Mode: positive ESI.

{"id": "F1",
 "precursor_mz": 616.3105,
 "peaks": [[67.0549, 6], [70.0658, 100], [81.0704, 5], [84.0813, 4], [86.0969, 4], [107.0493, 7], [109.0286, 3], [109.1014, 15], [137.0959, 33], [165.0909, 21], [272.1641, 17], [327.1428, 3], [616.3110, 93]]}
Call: Formula candidates: C33H46NO10+, score 0.70. If C33H46NO10+: fragment formulas: 272.1641 C17H22NO2+, 165.0909 C10H13O2+, 137.0959 C9H13O+, 109.1014 C8H13+, 107.0493 C7H7O+, 81.0704 C6H9+, 67.0549 C5H7+. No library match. Collision energy 27.5.

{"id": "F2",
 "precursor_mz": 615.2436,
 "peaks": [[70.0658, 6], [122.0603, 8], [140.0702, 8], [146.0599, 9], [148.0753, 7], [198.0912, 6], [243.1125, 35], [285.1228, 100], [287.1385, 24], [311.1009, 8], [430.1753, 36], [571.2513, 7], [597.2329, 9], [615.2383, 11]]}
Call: Best ion formula, uncertain: C33H35N4O8+. Collision energy 27.5.
Peak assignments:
  70.0658 C4H8N+
  122.0603 C7H8NO+
  140.0702 C7H10NO2+
  146.0599 C9H8NO+
  148.0753 C9H10NO+
  198.0912 C13H12NO+
  243.1125 C14H15N2O2+
  285.1228 C16H17N2O3+
  287.1385 C16H19N2O3+
  430.1753 C25H24N3O4+
  597.2329 C33H33N4O7+ (H2O lost)

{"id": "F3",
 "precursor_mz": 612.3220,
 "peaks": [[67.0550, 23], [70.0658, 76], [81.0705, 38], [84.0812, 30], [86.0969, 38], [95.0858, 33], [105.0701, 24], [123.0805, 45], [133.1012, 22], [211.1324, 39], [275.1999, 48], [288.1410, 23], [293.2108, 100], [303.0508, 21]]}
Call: Best ion formula, uncertain: C27H50NO14+. Collision energy 27.5.
Peak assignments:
  67.0550 C5H7+
  81.0705 C6H9+
  95.0858 C7H11+
  105.0701 C8H9+
  123.0805 C8H11O+
  133.1012 C10H13+
  211.1324 C12H19O3+
  275.1999 C18H27O2+
  293.2108 C18H29O3+
  303.0508 C15H11O7+

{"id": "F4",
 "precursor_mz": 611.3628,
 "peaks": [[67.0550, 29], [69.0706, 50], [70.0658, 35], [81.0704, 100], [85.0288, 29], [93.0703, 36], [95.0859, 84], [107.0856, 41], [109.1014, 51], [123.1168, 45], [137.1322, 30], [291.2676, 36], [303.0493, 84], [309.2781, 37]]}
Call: Low-mass fragments fit 137.1322 C10H17+, 123.1168 C9H15+, 109.1014 C8H13+, 107.0856 C8H11+, 95.0859 C7H11+, 93.0703 C7H9+, 85.0288 C4H5O2+, 81.0704 C6H9+, 70.0658 C4H8N+, 69.0706 C5H9+, 67.0550 C5H7+. Commonly read as 70.0658 (proline immonium), though other structures fit. No confident formula. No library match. Collision energy 27.5.

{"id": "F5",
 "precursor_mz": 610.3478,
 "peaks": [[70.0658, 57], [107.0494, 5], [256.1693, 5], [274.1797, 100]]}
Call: Low-mass fragments fit 70.0658 C4H8N+. Commonly read as 70.0658 (proline immonium), though other structures fit. Formula candidates: C34H48N3O7+, score 0.19. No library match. Collision energy 27.5.

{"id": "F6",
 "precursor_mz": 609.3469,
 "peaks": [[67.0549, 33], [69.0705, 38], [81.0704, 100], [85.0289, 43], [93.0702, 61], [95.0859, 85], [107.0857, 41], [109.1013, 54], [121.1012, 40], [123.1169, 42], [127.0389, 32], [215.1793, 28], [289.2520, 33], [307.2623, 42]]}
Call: Best ion formula, uncertain: C29H53O13+. Collision energy 27.5.
Peak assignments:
  67.0549 C5H7+
  69.0705 C5H9+
  81.0704 C6H9+
  85.0289 C4H5O2+
  93.0702 C7H9+
  95.0859 C7H11+
  107.0857 C8H11+
  109.1013 C8H13+
  121.1012 C9H13+
  123.1169 C9H15+
  127.0389 C6H7O3+
  215.1793 C16H23+
  289.2520 C20H33O+
  307.2623 C20H35O2+

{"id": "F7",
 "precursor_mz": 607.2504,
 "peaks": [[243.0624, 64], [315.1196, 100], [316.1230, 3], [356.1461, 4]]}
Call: Formula candidates: C32H40NaO10+, score 0.65. The first would be C32H40O10 as [M+Na]+. If C32H40NaO10+: fragments: 315.1196 C16H20NaO5+, 243.0624 C12H12NaO4+. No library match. Collision energy 27.5.

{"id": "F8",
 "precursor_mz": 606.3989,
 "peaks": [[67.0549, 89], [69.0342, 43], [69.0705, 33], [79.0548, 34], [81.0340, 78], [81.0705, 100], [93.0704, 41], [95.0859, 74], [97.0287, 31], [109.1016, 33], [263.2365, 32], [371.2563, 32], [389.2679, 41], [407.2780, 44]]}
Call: Best ion formula, uncertain: C34H56NO8+. Collision energy 27.5.
Peak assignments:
  67.0549 C5H7+
  69.0342 C4H5O+
  69.0705 C5H9+
  79.0548 C6H7+
  81.0340 C5H5O+
  81.0705 C6H9+
  93.0704 C7H9+
  95.0859 C7H11+
  97.0287 C5H5O2+
  109.1016 C8H13+
  263.2365 C18H31O+
  389.2679 C24H37O4+
  407.2780 C24H39O5+

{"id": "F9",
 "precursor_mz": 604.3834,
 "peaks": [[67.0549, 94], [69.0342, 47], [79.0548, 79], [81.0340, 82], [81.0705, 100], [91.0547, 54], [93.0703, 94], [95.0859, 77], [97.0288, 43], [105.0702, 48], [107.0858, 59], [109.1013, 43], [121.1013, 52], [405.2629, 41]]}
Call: Best ion formula, uncertain: C34H54NO8+. Collision energy 27.5.
Peak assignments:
  67.0549 C5H7+
  69.0342 C4H5O+
  79.0548 C6H7+
  81.0340 C5H5O+
  81.0705 C6H9+
  91.0547 C7H7+
  93.0703 C7H9+
  95.0859 C7H11+
  97.0288 C5H5O2+
  105.0702 C8H9+
  107.0858 C8H11+
  109.1013 C8H13+
  121.1013 C9H13+
  405.2629 C24H37O5+

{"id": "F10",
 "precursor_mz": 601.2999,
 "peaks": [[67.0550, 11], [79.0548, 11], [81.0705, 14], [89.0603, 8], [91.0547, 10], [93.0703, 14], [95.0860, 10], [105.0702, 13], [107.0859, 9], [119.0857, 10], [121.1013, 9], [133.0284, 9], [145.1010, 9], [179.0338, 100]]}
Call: Best ion formula, uncertain: C33H45O10+. Collision energy 27.5.
Peak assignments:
  67.0550 C5H7+
  79.0548 C6H7+
  81.0705 C6H9+
  89.0603 C4H9O2+
  91.0547 C7H7+
  93.0703 C7H9+
  95.0860 C7H11+
  105.0702 C8H9+
  107.0859 C8H11+
  119.0857 C9H11+
  121.1013 C9H13+
  133.0284 C8H5O2+
  145.1010 C11H13+
  179.0338 C9H7O4+

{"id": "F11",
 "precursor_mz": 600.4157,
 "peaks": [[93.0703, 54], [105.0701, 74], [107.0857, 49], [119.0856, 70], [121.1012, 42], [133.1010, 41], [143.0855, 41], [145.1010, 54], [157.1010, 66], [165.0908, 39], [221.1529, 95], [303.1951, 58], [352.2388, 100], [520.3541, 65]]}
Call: Low-mass fragments fit 157.1010 C12H13+, 145.1010 C11H13+, 143.0855 C11H11+, 133.1010 C10H13+, 121.1012 C9H13+, 119.0856 C9H11+, 107.0857 C8H11+, 105.0701 C8H9+, 93.0703 C7H9+. No confident formula. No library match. Collision energy 27.5.

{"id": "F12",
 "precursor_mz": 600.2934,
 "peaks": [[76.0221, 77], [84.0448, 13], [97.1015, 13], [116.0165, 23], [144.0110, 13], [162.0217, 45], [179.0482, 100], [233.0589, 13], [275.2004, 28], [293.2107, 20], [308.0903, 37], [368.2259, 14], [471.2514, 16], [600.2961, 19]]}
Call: Best ion formula, uncertain: C28H46N3O9S+. Collision energy 27.5.
Peak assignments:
  76.0221 C2H6NS+
  84.0448 C4H6NO+
  97.1015 C7H13+
  116.0165 C4H6NOS+
  144.0110 C5H6NO2S+
  162.0217 C5H8NO3S+
  179.0482 C5H11N2O3S+
  233.0589 C8H13N2O4S+
  275.2004 C18H27O2+
  293.2107 C18H29O3+
  308.0903 C10H18N3O6S+
  368.2259 C20H34NO3S+
  471.2514 C23H39N2O6S+
  600.2961 precursor

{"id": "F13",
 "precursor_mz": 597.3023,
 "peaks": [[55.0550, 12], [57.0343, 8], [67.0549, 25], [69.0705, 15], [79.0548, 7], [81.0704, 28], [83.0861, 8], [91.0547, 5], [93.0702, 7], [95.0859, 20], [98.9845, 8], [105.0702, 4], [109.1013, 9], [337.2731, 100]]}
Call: Tentatively the lipid LPI 18:2 (C27H49O12P, [M+H]+). Collision energy 27.5.
Peak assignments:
  55.0550 C4H7+
  57.0343 C3H5O+
  67.0549 C5H7+
  69.0705 C5H9+
  79.0548 C6H7+
  81.0704 C6H9+
  83.0861 C6H11+
  91.0547 C7H7+
  93.0702 C7H9+
  95.0859 C7H11+
  98.9845 H4O4P+
  109.1013 C8H13+
  337.2731 C21H37O3+

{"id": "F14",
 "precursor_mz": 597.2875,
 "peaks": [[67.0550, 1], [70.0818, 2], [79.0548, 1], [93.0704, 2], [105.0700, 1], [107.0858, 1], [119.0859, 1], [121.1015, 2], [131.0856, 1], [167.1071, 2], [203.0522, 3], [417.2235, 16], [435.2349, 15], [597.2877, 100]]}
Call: Best ion formula, uncertain: C28H46NaO12+. Collision energy 27.5.
Peak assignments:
  67.0550 C5H7+
  79.0548 C6H7+
  93.0704 C7H9+
  105.0700 C8H9+
  107.0858 C8H11+
  119.0859 C9H11+
  121.1015 C9H13+
  131.0856 C10H11+
  167.1071 C10H15O2+
  203.0522 C6H12NaO6+
  435.2349 C22H36NaO7+
  597.2877 precursor

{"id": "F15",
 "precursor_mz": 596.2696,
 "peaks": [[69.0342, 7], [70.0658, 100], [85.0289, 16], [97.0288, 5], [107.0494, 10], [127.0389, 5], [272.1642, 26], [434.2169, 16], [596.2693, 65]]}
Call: Losses from the precursor: C6H10O5 to 434.2169, C12H20O10 to 272.1642. Formula candidates: C29H42NO12+, score 0.76. If C29H42NO12+: peaks explained: 434.2169 C23H32NO7+, 272.1642 C17H22NO2+, 127.0389 C6H7O3+, 107.0494 C7H7O+, 97.0288 C5H5O2+, 85.0289 C4H5O2+, 69.0342 C4H5O+. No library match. Collision energy 27.5.

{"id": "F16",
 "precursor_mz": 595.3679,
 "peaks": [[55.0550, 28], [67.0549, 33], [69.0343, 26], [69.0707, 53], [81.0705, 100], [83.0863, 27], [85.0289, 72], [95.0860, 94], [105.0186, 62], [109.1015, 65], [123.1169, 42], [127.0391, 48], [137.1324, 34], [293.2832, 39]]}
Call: Low-mass fragments fit 137.1324 C10H17+, 127.0391 C6H7O3+, 123.1169 C9H15+, 109.1015 C8H13+, 105.0186 C3H5O4+, 95.0860 C7H11+, 85.0289 C4H5O2+, 83.0863 C6H11+, 81.0705 C6H9+, 69.0343 C4H5O+, 67.0549 C5H7+, 55.0550 C4H7+. No confident formula. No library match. Collision energy 27.5.

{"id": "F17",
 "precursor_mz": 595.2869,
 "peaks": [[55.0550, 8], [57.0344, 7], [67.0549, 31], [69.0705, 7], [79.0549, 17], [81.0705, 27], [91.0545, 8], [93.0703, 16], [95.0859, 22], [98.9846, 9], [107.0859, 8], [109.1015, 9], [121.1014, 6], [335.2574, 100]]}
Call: Tentatively the lipid LPI 18:3 (C27H47O12P, [M+H]+). Collision energy 27.5.
Peak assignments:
  55.0550 C4H7+
  57.0344 C3H5O+
  67.0549 C5H7+
  69.0705 C5H9+
  79.0549 C6H7+
  81.0705 C6H9+
  91.0545 C7H7+
  93.0703 C7H9+
  95.0859 C7H11+
  98.9846 H4O4P+
  107.0859 C8H11+
  109.1015 C8H13+
  121.1014 C9H13+
  335.2574 C21H35O3+

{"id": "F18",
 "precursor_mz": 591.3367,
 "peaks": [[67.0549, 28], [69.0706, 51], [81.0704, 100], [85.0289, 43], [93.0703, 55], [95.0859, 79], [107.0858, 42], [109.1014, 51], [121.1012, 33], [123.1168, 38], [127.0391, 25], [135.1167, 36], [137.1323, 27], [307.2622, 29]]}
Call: Low-mass fragments fit 137.1323 C10H17+, 135.1167 C10H15+, 127.0391 C6H7O3+, 123.1168 C9H15+, 121.1012 C9H13+, 109.1014 C8H13+, 107.0858 C8H11+, 95.0859 C7H11+, 93.0703 C7H9+, 85.0289 C4H5O2+, 81.0704 C6H9+, 69.0706 C5H9+, 67.0549 C5H7+. No confident formula. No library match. Collision energy 27.5.

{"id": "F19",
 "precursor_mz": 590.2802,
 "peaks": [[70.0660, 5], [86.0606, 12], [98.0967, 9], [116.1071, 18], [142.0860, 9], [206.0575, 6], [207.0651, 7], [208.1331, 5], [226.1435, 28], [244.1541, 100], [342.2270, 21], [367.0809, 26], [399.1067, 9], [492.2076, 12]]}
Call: Best ion formula, uncertain: C27H44NO13+. Collision energy 27.5.
Peak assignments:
  70.0660 C4H8N+
  86.0606 C4H8NO+
  98.0967 C6H12N+
  116.1071 C6H14NO+
  142.0860 C7H12NO2+
  207.0651 C11H11O4+
  208.1331 C12H18NO2+
  226.1435 C12H20NO3+
  244.1541 C12H22NO4+
  342.2270 C18H32NO5+
  492.2076 C21H34NO12+ (C6H10O lost)

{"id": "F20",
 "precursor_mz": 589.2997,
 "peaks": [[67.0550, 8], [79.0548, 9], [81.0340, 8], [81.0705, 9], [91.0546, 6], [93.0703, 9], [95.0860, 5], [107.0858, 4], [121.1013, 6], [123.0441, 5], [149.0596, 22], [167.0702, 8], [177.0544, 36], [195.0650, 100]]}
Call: Formula candidates: C32H45O10+, score 0.80. If C32H45O10+: assigned ions: 195.0650 C10H11O4+, 177.0544 C10H9O3+, 167.0702 C9H11O3+, 149.0596 C9H9O2+, 123.0441 C7H7O2+, 121.1013 C9H13+, 107.0858 C8H11+, 95.0860 C7H11+, 93.0703 C7H9+, 91.0546 C7H7+, 81.0705 C6H9+, 81.0340 C5H5O+, 79.0548 C6H7+, 67.0550 C5H7+. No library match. Collision energy 27.5.

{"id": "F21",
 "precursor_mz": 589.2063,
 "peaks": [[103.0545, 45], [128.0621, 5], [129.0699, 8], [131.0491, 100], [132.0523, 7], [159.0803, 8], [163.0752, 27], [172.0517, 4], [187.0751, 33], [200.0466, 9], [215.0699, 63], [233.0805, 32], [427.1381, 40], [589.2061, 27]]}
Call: Formula candidates: C33H33O10+, score 0.79. The first would be C33H32O10 as [M+H]+. If C33H33O10+: assigned ions: 427.1381 C23H23O8+, 233.0805 C13H13O4+, 215.0699 C13H11O3+, 187.0751 C12H11O2+, 163.0752 C10H11O2+, 159.0803 C11H11O+, 131.0491 C9H7O+, 129.0699 C10H9+, 103.0545 C8H7+. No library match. Collision energy 27.5.

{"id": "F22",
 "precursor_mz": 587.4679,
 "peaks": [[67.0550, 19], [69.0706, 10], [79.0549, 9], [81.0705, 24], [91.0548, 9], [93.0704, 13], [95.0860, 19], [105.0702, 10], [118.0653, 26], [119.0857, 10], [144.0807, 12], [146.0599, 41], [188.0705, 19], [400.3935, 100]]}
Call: Low-mass fragments fit 144.0807 C10H10N+, 119.0857 C9H11+, 118.0653 C8H8N+, 105.0702 C8H9+, 95.0860 C7H11+, 93.0704 C7H9+, 91.0548 C7H7+, 81.0705 C6H9+, 79.0549 C6H7+, 69.0706 C5H9+, 67.0550 C5H7+. Formula candidates: C38H59N4O+, score 0.29. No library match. Collision energy 27.5.

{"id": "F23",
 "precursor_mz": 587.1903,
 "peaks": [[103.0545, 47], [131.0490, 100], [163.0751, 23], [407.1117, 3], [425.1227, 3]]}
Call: Formula candidates: C33H31O10+, score 0.76. The first would be C33H30O10 as [M+H]+. If C33H31O10+: peaks explained: 163.0751 C10H11O2+, 131.0490 C9H7O+, 103.0545 C8H7+. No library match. Collision energy 27.5.

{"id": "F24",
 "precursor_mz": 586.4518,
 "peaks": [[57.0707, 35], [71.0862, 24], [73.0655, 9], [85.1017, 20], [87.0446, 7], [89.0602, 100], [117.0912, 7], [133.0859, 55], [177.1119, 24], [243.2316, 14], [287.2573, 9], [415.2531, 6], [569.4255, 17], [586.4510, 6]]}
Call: [M+NH4]+ of C29H60O10; a weak lead is CCCCCCCCCCCOCCOCCOCCOCCOCCOCCOCCOCCOCCO or something close to it. Likely class: Organooxygen compounds. Collision energy 27.5.
Structure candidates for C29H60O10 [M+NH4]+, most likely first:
  CCCCCCCCCCCOCCOCCOCCOCCOCCOCCOCCOCCOCCO (62%)
  something else (38%)
Peak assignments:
  57.0707 C4H9+
  71.0862 C5H11+
  73.0655 C4H9O+
  85.1017 C6H13+
  87.0446 C4H7O2+
  89.0602 C4H9O2+
  117.0912 C6H13O2+
  133.0859 C6H13O3+
  177.1119 C8H17O4+
  243.2316 C15H31O2+
  287.2573 C17H35O3+
  415.2531 C18H39O10+
  569.4255 C29H61O10+ (NH3 lost)
  586.4510 precursor

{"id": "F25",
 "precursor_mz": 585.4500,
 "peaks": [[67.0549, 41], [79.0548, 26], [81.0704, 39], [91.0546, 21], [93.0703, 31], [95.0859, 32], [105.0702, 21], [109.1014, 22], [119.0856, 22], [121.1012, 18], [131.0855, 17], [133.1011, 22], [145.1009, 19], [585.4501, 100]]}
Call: Best ion formula, uncertain: C37H61O5+. Collision energy 27.5.
Peak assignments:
  67.0549 C5H7+
  79.0548 C6H7+
  81.0704 C6H9+
  91.0546 C7H7+
  93.0703 C7H9+
  95.0859 C7H11+
  105.0702 C8H9+
  109.1014 C8H13+
  119.0856 C9H11+
  121.1012 C9H13+
  131.0855 C10H11+
  133.1011 C10H13+
  145.1009 C11H13+
  585.4501 precursor

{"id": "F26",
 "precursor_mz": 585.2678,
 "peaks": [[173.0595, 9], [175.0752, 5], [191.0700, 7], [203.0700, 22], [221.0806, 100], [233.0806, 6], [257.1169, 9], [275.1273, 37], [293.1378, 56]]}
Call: Possibly a dimer of the ion at 293.1378. Formula candidates: C32H41O10+, score 0.70. The first would be C32H40O10 as [M+H]+. If C32H41O10+: main product ions: 293.1378 C16H21O5+, 275.1273 C16H19O4+, 257.1169 C16H17O3+, 233.0806 C13H13O4+, 221.0806 C12H13O4+, 203.0700 C12H11O3+, 191.0700 C11H11O3+, 175.0752 C11H11O2+, 173.0595 C11H9O2+. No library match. Collision energy 27.5.

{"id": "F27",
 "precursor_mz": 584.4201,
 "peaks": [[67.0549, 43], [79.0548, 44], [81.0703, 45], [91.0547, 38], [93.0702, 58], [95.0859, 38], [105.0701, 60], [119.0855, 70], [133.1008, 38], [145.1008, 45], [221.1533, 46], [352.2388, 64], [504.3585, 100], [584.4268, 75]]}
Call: Low-mass fragments fit 145.1008 C11H13+, 133.1008 C10H13+, 119.0855 C9H11+, 105.0701 C8H9+, 95.0859 C7H11+, 93.0702 C7H9+, 91.0547 C7H7+, 81.0703 C6H9+, 79.0548 C6H7+, 67.0549 C5H7+. Commonly read as 91.0547 (benzyl or tropylium), though other structures fit. No confident formula. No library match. Collision energy 27.5.

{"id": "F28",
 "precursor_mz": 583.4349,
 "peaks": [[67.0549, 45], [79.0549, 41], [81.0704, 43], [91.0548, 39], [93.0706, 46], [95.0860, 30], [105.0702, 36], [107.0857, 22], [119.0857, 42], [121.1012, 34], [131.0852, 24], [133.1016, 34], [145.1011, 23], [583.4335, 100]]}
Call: Best ion formula, uncertain: C37H59O5+. Collision energy 27.5.
Peak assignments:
  67.0549 C5H7+
  79.0549 C6H7+
  81.0704 C6H9+
  91.0548 C7H7+
  93.0706 C7H9+
  95.0860 C7H11+
  105.0702 C8H9+
  107.0857 C8H11+
  119.0857 C9H11+
  121.1012 C9H13+
  131.0852 C10H11+
  133.1016 C10H13+
  145.1011 C11H13+
  583.4335 precursor

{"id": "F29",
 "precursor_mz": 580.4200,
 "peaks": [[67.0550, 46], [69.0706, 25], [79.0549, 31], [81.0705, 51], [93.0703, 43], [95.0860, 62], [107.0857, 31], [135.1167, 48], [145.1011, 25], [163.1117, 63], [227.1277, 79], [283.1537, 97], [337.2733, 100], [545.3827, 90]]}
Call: Best ion formula, uncertain: C33H58NO7+. Collision energy 27.5.
Peak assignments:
  67.0550 C5H7+
  69.0706 C5H9+
  79.0549 C6H7+
  81.0705 C6H9+
  93.0703 C7H9+
  95.0860 C7H11+
  107.0857 C8H11+
  135.1167 C10H15+
  145.1011 C11H13+
  163.1117 C11H15O+
  227.1277 C12H19O4+
  283.1537 C15H23O5+
  337.2733 C21H37O3+
  545.3827 C33H53O6+ (H2O + NH3 lost)

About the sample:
Organism listed for the study: Coriandrum sativum
Instrument: Q Exactive
Data set: Reference metabolome of Coriandrum sativum, several tissues, redundant spectra removed
